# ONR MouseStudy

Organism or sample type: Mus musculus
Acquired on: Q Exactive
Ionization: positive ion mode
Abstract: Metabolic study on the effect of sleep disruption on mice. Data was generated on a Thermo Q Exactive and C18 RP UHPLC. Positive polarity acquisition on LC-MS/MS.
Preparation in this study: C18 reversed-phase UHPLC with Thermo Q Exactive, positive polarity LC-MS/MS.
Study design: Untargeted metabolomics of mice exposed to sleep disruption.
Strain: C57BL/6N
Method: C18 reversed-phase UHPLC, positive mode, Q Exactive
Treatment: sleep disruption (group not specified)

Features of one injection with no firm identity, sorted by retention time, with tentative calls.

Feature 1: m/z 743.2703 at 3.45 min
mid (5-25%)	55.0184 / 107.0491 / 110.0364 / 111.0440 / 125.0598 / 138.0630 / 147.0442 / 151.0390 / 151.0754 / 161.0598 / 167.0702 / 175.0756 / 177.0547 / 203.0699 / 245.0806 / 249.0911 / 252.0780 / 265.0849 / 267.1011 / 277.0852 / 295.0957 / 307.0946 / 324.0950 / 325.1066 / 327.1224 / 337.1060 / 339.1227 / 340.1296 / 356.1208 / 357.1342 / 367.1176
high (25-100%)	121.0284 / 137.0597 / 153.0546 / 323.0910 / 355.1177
Tentative composition C41H43O13+. Another ion of the same compound would help confirm this. Confidence 0.69.

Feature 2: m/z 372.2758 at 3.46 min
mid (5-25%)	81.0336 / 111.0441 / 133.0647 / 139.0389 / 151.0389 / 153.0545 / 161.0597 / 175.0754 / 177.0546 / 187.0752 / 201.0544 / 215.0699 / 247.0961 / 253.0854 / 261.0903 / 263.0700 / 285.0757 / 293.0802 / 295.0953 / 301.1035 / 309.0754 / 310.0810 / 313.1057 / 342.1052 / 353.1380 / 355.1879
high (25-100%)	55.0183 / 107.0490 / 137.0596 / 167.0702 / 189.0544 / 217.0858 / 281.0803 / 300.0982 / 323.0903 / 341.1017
Tentative composition C20H38NO5+. A better scan would help confirm this. Much of the strong signal is not assigned to this ion.

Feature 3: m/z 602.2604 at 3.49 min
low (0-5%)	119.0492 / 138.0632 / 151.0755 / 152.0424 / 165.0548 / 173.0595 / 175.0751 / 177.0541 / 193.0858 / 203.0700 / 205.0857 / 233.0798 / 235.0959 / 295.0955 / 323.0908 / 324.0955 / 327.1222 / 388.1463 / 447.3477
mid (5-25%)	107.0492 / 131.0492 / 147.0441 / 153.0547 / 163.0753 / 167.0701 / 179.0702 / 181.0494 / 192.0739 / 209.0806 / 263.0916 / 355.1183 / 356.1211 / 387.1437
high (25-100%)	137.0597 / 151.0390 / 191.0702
[M+NH4]+ of C31H36O11; a weak lead is COc1ccc(C2OCC3C(c4cc(OC)c(OC(CO)C(O)c5ccc(O)c(OC)c5)c(OC)c4)OCC23)cc1O or something close to it. Confidence 0.51.

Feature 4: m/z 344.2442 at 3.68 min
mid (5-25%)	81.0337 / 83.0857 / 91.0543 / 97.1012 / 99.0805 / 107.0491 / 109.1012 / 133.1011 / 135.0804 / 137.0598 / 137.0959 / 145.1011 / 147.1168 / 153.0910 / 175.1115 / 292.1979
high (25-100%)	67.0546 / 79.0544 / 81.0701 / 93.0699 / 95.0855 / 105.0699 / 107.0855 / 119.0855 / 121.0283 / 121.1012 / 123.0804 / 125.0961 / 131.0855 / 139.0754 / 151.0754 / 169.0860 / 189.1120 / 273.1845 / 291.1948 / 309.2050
A weak lead: FA 18:3;O3, C18H30O5, [M+NH4]+. Confidence 0.55.

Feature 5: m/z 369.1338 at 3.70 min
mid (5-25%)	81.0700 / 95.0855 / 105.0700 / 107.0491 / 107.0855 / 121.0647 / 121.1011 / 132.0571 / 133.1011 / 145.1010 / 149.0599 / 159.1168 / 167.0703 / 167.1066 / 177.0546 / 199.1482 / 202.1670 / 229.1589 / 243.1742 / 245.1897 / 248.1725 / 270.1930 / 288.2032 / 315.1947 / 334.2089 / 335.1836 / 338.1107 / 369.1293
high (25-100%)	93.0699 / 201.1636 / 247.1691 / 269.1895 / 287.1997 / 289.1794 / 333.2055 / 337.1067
Mass differences fit CH4O to 337.1067. Tentative composition C21H21O6+. A better scan would help confirm this. Much of the strong signal is not assigned to this ion.

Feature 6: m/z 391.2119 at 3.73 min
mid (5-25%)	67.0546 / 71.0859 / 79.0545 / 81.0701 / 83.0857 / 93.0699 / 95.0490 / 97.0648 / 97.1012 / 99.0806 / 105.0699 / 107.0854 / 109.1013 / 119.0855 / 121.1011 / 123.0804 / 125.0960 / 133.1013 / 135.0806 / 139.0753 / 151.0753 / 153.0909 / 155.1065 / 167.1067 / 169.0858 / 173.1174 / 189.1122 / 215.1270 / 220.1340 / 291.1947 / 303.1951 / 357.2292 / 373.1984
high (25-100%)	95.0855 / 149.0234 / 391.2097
Tentative composition C22H31O6+. Confidence 0.83.

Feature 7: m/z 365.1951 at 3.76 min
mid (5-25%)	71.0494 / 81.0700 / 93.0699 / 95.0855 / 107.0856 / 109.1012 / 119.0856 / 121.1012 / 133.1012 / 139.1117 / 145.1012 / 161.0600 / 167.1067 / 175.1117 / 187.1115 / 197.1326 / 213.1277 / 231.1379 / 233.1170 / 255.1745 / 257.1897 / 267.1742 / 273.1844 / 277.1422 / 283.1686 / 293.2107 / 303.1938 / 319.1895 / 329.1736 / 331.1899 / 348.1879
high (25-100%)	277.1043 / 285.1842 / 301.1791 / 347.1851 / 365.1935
Mass differences fit H2O to 347.1851, 2 H2O to 329.1736, CH2O2 to 319.1895, CH2O2 + H2O to 301.1791. C20H29O6+; most likely C20H28O6 as [M+H]+. No structure assigned. Confidence 0.84.

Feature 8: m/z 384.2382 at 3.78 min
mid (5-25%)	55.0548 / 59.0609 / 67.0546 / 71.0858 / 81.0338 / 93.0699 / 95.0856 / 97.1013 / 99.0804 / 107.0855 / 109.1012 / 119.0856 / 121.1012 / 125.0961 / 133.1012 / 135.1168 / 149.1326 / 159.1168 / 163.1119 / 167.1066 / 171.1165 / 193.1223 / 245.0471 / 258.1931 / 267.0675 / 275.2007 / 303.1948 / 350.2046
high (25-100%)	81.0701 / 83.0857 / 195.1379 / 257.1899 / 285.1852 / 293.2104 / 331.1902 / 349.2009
Mass differences fit H2O + NH3 to 349.2009. Tentative composition C20H34NO6+. Confidence 0.83.

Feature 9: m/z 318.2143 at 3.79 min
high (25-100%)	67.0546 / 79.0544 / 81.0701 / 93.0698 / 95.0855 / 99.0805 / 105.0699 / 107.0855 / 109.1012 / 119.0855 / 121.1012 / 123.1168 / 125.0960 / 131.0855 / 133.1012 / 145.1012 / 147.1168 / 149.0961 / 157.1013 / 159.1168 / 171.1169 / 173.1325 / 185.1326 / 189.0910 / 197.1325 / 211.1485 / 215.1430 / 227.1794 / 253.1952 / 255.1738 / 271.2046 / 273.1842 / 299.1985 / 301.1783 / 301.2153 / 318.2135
Small ions: 107.0855 C8H11+, 95.0855 C7H11+, 81.0701 C6H9+.

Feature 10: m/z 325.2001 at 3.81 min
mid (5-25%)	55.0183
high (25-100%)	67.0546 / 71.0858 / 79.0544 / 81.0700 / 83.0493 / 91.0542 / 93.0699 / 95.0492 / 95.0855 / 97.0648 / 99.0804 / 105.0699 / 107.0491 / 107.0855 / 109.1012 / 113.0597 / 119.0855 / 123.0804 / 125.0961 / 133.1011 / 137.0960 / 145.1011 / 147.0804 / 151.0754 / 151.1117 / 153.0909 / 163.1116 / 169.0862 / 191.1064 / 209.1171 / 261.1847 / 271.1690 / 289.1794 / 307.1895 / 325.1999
Mass differences fit H2O to 307.1895, 2 H2O to 289.1794, 3 H2O to 271.1690, CH2O2 + H2O to 261.1847. A weak lead: FA 18:4;O3, C18H28O5, [M+H]+. Confidence 0.55.

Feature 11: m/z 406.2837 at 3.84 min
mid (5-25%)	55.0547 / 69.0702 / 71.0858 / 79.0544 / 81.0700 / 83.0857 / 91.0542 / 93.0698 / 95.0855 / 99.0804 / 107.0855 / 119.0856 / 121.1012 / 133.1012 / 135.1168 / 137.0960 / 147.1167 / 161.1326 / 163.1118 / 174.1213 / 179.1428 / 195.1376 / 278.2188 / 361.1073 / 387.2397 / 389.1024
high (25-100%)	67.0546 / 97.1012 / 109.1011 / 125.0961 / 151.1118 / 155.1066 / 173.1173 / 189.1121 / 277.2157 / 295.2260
Small ions: 109.1011 C8H13+, 97.1012 C7H13+, 67.0546 C5H7+.

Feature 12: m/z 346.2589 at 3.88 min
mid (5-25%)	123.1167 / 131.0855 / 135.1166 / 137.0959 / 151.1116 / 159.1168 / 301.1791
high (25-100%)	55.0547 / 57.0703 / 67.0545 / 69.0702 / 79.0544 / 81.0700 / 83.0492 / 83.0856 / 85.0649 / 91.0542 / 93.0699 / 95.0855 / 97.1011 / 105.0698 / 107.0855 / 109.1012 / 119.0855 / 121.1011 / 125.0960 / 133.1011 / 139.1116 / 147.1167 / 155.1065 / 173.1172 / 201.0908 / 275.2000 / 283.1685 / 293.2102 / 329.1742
C18H36NO5+; most likely C18H32O5 as [M+NH4]+. No structure assigned. Confidence 0.96.

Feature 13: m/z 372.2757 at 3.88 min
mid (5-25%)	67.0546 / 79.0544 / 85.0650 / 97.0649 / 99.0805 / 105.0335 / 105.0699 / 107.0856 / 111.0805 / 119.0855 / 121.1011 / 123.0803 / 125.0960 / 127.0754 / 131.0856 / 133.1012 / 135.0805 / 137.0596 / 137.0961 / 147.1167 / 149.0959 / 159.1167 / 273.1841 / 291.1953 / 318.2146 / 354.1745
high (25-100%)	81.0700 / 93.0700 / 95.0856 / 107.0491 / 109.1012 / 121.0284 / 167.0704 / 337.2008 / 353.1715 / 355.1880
Tentative composition C20H38NO5+. A better scan would help confirm this. Confidence 0.55.

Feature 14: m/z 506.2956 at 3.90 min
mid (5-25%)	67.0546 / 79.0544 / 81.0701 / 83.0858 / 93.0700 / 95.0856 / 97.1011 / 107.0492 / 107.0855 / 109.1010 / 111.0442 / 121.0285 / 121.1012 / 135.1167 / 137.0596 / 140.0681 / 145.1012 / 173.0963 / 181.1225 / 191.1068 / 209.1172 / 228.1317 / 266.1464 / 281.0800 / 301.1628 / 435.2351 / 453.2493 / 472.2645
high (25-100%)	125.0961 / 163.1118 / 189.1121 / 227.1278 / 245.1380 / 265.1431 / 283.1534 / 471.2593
Mass differences fit H2O + NH3 to 471.2593. C24H44NO10+; most likely C24H40O10 as [M+NH4]+. No structure assigned. Confidence 0.85.

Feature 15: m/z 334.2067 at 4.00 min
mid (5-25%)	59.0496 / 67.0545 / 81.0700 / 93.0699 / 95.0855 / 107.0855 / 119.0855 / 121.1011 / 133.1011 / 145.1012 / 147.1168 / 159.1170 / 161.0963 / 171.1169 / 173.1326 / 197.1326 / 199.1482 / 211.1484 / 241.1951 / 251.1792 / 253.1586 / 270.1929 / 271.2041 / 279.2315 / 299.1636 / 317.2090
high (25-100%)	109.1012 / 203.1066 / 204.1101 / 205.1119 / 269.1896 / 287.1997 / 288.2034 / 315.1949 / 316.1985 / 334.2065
Small ions: 109.1012 C8H13+, 95.0855 C7H11+, 81.0700 C6H9+.
